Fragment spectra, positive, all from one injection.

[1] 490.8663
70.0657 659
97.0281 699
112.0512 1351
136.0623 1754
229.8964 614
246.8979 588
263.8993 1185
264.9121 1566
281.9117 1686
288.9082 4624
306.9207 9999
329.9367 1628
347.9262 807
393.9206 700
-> Likely inorganic or metal-containing ion. (p = 0.80).

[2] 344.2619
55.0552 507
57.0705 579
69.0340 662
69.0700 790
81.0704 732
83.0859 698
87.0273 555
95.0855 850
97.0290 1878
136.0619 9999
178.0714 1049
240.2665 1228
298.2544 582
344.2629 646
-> The ion is C19H38NO2S+. This scan alone may not settle the call. Some main peaks are unassigned, so the spectrum may be mixed.

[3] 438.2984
57.0705 757 = C4H9+
69.0704 725 = C5H9+
70.0657 1448 = C4H8N+
71.0860 701 = C5H11+
84.0816 2335 = C5H10N+
86.0970 614 = C5H12N+
97.0292 906 = C5H5O2+
97.1010 586 = C7H13+
129.1018 665
136.0622 3044
266.2854 9999 = C18H36N+
267.2871 1022
284.2934 3296
301.0497 590
-> Ion C21H45NO6P+, likely [M+H]+ of C21H44NO6P; structure open. Class: Glycerophospholipids. (p = 0.89).

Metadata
Organism listed for the study: Rattus norvegicus
Acquired on: Thermo Q Exactive HF-X Orbitrap
Preparation in this study: Cells washed with PBS, quenched in methanol, extracted with methanol:water 4:1 by freeze-thaw, reconstituted in methanol:water 7:3. HSS T3 reversed-phase UPLC, Q Exactive HF-X, positive and negative ESI, full scan m/z 75-1000 with data-dependent MS2.
Method: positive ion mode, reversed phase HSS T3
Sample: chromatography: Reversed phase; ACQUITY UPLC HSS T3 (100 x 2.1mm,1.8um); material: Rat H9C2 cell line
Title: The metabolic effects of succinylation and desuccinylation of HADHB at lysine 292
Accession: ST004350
